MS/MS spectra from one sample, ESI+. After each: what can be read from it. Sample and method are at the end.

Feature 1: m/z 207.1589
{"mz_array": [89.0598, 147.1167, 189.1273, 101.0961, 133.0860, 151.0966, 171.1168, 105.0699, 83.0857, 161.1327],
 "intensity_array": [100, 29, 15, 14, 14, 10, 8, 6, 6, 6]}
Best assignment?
Likely Triethylene glycol monobutyl ether, CCCCOCCOCCOCCO or a close isomer (C10H22O4, [M+H]+). Class: Organooxygen compounds. Estimated probability 0.81. Observed at 156 s.
Assigned peaks: m/z 83.0857 C6H11+; m/z 89.0598 C4H9O2+; m/z 101.0961 C6H13O+; m/z 105.0699 C8H9+; m/z 133.0860 C6H13O3+ loss of C4H10O; m/z 151.0966 C6H15O4+ loss of C4H8
Possible structures for C10H22O4 [M+H]+ (probability): Triethylene glycol monobutyl ether, CCCCOCCOCCOCCO (0.49); something else (0.51)

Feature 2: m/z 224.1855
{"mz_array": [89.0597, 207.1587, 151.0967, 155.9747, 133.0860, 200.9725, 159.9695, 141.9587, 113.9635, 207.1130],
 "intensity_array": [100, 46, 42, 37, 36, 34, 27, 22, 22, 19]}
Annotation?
[M+NH4]+ of C10H22O4: Triethylene glycol monobutyl ether, CCCCOCCOCCOCCO. Observed at 156 s.

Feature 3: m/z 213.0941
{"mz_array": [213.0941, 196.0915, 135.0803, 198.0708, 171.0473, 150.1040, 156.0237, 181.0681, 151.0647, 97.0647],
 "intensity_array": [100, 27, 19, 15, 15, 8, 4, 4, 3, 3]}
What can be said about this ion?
Mass differences fit CH4O to 181.0681, C3H6 to 171.0473. Fragments with one fitting formula: 135.0803 C9H11O+, 97.0647 C6H9O+. Observed at 161 s.

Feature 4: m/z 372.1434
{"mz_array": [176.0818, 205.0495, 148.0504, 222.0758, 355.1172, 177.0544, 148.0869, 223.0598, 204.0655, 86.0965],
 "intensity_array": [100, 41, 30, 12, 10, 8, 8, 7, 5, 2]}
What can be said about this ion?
Ion formula C20H22NO6+; adduct and structure open. This scan alone may not settle the call. Observed at 161 s.

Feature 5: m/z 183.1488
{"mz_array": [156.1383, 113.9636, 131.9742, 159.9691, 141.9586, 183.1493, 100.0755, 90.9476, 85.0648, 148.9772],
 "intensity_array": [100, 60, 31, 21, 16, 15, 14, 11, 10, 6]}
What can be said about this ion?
Ion formula C10H19N2O+; adduct and structure open. This scan alone may not settle the call. Observed at 162 s.

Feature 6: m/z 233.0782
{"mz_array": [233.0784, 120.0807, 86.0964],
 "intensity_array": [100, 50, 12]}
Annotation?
Tentative formulas, best first: C9H17N2OS2+ (94% of fragment height). Fragments with one fitting formula: 86.0964 C5H12N+. Observed at 163 s.

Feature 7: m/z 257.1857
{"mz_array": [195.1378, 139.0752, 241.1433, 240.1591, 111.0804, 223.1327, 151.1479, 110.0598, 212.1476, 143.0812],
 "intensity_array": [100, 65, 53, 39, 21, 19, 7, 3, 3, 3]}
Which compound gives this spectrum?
C13H25N2O3+; most likely C13H21NO3 as [M+NH4]+. No structure assigned. Estimated probability 0.83. Observed at 167 s.
Assigned peaks: m/z 111.0804 C7H11O+; m/z 139.0752 C8H11O2+; m/z 151.1479 C11H19+; m/z 195.1378 C12H19O2+ loss of CH6N2O; m/z 240.1591 C13H22NO3+ loss of NH3

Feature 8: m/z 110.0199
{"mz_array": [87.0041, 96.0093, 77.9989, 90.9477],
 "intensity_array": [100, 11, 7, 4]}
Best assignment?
Likely magnesium adduct ion: MgC2H4N3O+. Estimated probability 0.92. Observed at 169 s.

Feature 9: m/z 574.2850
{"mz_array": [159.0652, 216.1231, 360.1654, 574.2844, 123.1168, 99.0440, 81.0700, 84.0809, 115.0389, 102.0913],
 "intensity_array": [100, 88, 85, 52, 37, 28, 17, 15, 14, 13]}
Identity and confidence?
Tentative composition C27H44NO12+. Estimated probability 0.78. Observed at 174 s.
Assigned peaks: m/z 81.0700 C6H9+; m/z 84.0809 C5H10N+; m/z 99.0440 C5H7O2+; m/z 102.0913 C5H12NO+; m/z 115.0389 C5H7O3+; m/z 123.1168 C9H15+; m/z 159.0652 C7H11O4+; m/z 216.1231 C10H18NO4+; m/z 360.1654 C16H26NO8+; m/z 574.2844 C27H44NO12+ precursor

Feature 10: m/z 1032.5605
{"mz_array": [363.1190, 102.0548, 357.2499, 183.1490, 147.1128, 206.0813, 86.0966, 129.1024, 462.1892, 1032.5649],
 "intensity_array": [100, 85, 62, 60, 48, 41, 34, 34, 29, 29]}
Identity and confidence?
Fragments with one fitting formula: 147.1128 C6H15N2O2+, 129.1024 C6H13N2O+, 102.0548 C4H8NO2+, 86.0966 C5H12N+. Observed at 176 s.

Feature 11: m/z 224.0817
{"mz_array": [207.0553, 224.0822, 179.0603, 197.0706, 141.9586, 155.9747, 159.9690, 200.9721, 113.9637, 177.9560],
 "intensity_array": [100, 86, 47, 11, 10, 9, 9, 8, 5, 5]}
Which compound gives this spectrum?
[M+H]+ of C13H9N3O, probably phenazine-1-carboxamide, NC(=O)c1cccc2nc3ccccc3nc12. Class: Diazanaphthalenes. Estimated probability 0.86. Observed at 178 s.
Assigned peaks: m/z 179.0603 C12H7N2+ loss of CH3NO; m/z 197.0706 C12H9N2O+ loss of HCN; m/z 207.0553 C13H7N2O+ loss of NH3; m/z 224.0822 C13H10N3O+ precursor
Possible structures for C13H9N3O [M+H]+ (probability): phenazine-1-carboxamide, NC(=O)c1cccc2nc3ccccc3nc12 (0.86); something else (0.14)

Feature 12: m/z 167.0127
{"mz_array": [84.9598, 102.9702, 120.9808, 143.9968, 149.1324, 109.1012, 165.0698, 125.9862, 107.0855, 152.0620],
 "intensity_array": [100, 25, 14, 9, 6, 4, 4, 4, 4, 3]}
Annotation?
Reads as inorganic or metal-containing ion. Estimated probability 0.80. Observed at 179 s.

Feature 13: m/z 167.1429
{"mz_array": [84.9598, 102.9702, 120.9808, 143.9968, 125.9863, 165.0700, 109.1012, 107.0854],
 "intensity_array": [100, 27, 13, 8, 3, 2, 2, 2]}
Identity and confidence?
Ion formula C11H19O+; adduct and structure open. This scan alone may not settle the call. Some main peaks are unassigned, so the spectrum may be mixed. Observed at 179 s.

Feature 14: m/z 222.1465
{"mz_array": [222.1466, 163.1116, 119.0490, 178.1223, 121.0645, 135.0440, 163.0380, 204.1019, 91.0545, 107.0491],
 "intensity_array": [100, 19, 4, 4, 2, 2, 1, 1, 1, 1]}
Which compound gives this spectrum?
C11H21NNaO2+; most likely C11H21NO2 as [M+Na]+. No structure assigned. Another ion of the same compound would help confirm this. Estimated probability 0.77. Observed at 180 s.
Assigned peaks: m/z 121.0645 C8H9O+; m/z 163.1116 C11H15O+ loss of H6NNaO; m/z 222.1466 C11H21NNaO2+ precursor

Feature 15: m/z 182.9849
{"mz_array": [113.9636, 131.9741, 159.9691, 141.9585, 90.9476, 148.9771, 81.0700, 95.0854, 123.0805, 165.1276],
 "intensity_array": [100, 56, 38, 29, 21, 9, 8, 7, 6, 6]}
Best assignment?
Reads as inorganic or metal-containing ion. Estimated probability 0.80. Observed at 184 s.

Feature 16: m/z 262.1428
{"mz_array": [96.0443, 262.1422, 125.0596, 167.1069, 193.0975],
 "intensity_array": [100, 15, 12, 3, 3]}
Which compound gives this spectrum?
C15H20NO3+; most likely C15H19NO3 as [M+H]+. No structure assigned. Estimated probability 0.74. Observed at 185 s.
Assigned peaks: m/z 96.0443 C5H6NO+; m/z 125.0596 C7H9O2+; m/z 262.1422 C15H20NO3+ precursor

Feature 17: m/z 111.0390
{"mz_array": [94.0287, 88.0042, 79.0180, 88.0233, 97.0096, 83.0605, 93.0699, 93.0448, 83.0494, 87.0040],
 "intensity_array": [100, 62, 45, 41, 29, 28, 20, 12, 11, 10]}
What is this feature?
Not annotated. Observed at 190 s.

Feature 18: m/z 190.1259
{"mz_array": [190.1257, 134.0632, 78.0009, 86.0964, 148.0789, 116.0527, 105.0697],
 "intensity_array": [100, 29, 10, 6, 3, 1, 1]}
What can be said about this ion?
C9H20NOS+; most likely C9H19NOS as [M+H]+. No structure assigned. Estimated probability 0.87. Observed at 192 s.
Assigned peaks: m/z 78.0009 CH4NOS+; m/z 86.0964 C5H12N+; m/z 134.0632 C5H12NOS+ loss of C4H8; m/z 148.0789 C6H14NOS+ loss of C3H6; m/z 190.1257 C9H20NOS+ precursor

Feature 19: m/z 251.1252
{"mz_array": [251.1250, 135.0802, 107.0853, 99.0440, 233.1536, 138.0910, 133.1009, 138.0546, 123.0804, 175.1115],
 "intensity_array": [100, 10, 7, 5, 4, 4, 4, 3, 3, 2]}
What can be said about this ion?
Fragments with one fitting formula: 123.0804 C8H11O+, 107.0853 C8H11+, 99.0440 C5H7O2+. Observed at 192 s.

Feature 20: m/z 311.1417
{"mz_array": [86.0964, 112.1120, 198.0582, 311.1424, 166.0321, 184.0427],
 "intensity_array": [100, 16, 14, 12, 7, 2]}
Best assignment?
Tentative formulas, best first: C15H23N2O3S+ (100% of fragment height). Top candidate: [M+H]+ of C15H22N2O3S. Assuming C15H23N2O3S+: fragments: 198.0582 C9H12NO2S+, 166.0321 C8H8NOS+, 112.1120 C7H14N+, 86.0964 C5H12N+. Observed at 194 s.

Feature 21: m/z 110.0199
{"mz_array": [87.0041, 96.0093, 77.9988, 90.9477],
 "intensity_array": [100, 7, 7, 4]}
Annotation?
Likely magnesium adduct ion: MgC2H4N3O+. This scan alone may not settle the call. Estimated probability 0.90. Observed at 197 s.

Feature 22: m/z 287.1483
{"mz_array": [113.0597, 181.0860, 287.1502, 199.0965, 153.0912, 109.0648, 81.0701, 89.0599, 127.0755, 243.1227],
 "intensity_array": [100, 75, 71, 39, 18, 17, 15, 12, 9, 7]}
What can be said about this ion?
Tentative formulas, best first: C14H23O6+ (91% of fragment height). Top candidate: [M+H]+ of C14H22O6. Assuming C14H23O6+: peaks explained: 243.1227 C12H19O5+, 199.0965 C10H15O4+, 181.0860 C10H13O3+, 153.0912 C9H13O2+, 127.0755 C7H11O2+, 113.0597 C6H9O2+, 109.0648 C7H9O+, 89.0599 C4H9O2+, 81.0701 C6H9+. Observed at 198 s.

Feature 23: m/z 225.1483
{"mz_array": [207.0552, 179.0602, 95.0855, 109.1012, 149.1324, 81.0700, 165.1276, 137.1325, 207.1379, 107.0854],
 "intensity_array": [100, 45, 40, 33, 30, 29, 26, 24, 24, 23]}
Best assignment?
C13H21O3+; most likely C13H20O3 as [M+H]+. No structure assigned. Estimated probability 0.75. Observed at 199 s.
Assigned peaks: m/z 81.0700 C6H9+; m/z 95.0855 C7H11+; m/z 107.0854 C8H11+; m/z 109.1012 C8H13+; m/z 137.1325 C10H17+ loss of C3H4O3; m/z 149.1324 C11H17+ loss of C2H4O3; m/z 165.1276 C11H17O+ loss of C2H4O2; m/z 207.1379 C13H19O2+ loss of H2O

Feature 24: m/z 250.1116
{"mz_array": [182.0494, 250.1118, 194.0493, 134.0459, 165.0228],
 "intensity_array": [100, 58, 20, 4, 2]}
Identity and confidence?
Tentatively N-(3-methylbut-2-enyl)-2-methylsulfanyl-7H-purin-6-amine, CSc1nc(NCC=C(C)C)c2[nH]cnc2n1 (C11H15N5S, [M+H]+). Estimated probability 0.61. Observed at 200 s.
Assigned peaks: m/z 182.0494 C6H8N5S+ loss of C5H8; m/z 194.0493 C7H8N5S+ loss of C4H8; m/z 250.1118 C11H16N5S+ precursor
Possible structures for C11H15N5S [M+H]+ (probability): N-(3-methylbut-2-enyl)-2-methylsulfanyl-7H-purin-6-amine, CSc1nc(NCC=C(C)C)c2[nH]cnc2n1 (0.61); something else (0.39)

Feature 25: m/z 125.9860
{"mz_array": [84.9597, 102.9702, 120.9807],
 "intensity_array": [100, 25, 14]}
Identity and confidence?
Likely calcium adduct ion: CaC3H4NO2+. Estimated probability 0.65. Observed at 201 s.

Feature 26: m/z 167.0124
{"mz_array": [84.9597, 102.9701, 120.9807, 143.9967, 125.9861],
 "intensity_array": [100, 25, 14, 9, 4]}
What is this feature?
Reads as inorganic or metal-containing ion. Estimated probability 0.80. Observed at 208 s.

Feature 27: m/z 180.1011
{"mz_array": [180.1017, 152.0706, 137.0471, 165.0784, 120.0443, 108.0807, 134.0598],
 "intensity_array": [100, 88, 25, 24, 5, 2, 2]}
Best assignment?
Tentatively ethyl 4-(methylamino)benzoate, CCOC(=O)c1ccc(NC)cc1 (C10H13NO2, [M+H]+). Estimated probability 0.54. Observed at 221 s.
Assigned peaks: m/z 120.0443 C7H6NO+ loss of C3H8O; m/z 137.0471 C7H7NO2+•; m/z 152.0706 C8H10NO2+ loss of C2H4; m/z 165.0784 C9H11NO2+•; m/z 180.1017 C10H14NO2+ precursor
Possible structures for C10H13NO2 [M+H]+ (probability): ethyl 4-(methylamino)benzoate, CCOC(=O)c1ccc(NC)cc1 (0.54); something else (0.46)

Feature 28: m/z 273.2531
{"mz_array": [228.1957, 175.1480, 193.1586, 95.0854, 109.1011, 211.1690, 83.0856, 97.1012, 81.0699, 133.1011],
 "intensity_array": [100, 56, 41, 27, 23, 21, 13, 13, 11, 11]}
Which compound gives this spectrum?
Tentative formulas, best first: C15H33N2O2+ (68% of fragment height). Mass differences fit C2H7N to 228.1957. Fragments with one fitting formula: 97.1012 C7H13+, 83.0856 C6H11+. Observed at 225 s.

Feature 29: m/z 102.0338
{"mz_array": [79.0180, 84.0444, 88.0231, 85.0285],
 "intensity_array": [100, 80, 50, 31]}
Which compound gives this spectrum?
Unassigned. Observed at 227 s.

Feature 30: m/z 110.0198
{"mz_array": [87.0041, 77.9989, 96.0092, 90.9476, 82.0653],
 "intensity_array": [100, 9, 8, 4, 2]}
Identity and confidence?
Likely magnesium adduct ion: MgC2H4N3O+. This scan alone may not settle the call. Estimated probability 0.90. Observed at 228 s.

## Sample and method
Organism or sample type: Homo sapiens
Instrument: Q Exactive
Sample: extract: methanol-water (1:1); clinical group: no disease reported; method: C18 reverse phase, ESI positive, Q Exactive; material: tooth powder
Study: phase2 1000 teeth
Tags: Teeth, Stains
Repository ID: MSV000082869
